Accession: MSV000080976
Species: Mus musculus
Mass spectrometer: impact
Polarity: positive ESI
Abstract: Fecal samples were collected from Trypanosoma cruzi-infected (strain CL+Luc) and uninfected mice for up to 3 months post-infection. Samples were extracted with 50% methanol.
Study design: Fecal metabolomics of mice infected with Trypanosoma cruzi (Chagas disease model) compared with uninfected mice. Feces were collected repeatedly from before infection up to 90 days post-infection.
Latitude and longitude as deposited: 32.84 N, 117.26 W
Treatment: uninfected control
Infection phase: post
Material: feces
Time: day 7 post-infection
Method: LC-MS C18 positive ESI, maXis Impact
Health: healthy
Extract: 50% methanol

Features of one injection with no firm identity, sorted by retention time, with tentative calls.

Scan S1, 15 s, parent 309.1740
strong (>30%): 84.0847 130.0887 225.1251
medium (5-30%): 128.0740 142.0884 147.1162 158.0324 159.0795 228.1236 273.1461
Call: Formula: undetermined. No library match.

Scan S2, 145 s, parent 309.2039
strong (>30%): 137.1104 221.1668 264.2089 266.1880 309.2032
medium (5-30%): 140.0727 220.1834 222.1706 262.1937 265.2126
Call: Formula: undetermined. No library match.

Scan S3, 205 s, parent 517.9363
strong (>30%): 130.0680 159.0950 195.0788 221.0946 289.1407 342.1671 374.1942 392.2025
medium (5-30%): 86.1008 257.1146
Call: Formula: undetermined. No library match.

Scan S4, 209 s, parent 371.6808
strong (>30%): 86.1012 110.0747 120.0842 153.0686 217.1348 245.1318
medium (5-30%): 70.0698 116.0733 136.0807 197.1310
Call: Formula: undetermined. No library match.

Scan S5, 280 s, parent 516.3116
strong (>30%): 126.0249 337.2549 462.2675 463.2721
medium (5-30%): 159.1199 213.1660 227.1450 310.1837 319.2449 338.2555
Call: Formula: undetermined. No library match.

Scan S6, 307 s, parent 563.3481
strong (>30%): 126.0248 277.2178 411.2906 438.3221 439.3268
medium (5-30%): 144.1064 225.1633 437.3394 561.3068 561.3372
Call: Formula: undetermined. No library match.

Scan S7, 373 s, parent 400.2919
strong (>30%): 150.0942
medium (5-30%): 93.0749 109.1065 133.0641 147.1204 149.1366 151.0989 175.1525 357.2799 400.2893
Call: Tentative formulas, best first: C22H42NO3S+ (score 0.32, explains 61%). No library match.

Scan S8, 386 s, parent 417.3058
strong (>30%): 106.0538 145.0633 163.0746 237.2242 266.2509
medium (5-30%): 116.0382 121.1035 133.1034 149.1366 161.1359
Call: Formula: undetermined. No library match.

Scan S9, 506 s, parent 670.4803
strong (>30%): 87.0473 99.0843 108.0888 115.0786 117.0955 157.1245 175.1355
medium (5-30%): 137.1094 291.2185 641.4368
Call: Small ions: 157.1245 C9H17O2+, 137.1094 C8H13N2+. Formula: undetermined. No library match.

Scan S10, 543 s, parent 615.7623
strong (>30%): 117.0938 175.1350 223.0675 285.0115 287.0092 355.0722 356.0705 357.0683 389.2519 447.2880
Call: Formula: undetermined. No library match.

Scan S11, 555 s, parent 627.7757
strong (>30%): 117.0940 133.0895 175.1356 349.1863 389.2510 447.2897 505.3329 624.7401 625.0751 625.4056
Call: Formula: undetermined. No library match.

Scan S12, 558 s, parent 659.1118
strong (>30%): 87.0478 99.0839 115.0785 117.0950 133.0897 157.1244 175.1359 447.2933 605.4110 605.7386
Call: Small ions: 157.1244 C9H17O2+. Formula: undetermined. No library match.

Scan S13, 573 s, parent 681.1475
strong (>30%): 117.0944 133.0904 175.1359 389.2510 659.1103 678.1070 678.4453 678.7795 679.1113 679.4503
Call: Formula: undetermined. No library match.

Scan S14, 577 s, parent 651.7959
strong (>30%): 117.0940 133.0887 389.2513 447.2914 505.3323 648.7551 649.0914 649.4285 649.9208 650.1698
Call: Formula: undetermined. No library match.

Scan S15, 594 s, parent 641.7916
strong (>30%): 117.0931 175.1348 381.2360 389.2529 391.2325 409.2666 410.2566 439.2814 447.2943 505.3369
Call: Small ions: 117.0931 C6H13O2+. Formula: undetermined. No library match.

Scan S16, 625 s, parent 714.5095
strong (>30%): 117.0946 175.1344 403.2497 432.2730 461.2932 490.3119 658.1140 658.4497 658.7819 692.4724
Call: Losses from the precursor: C4H8 to 658.4497. Formula: undetermined. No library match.
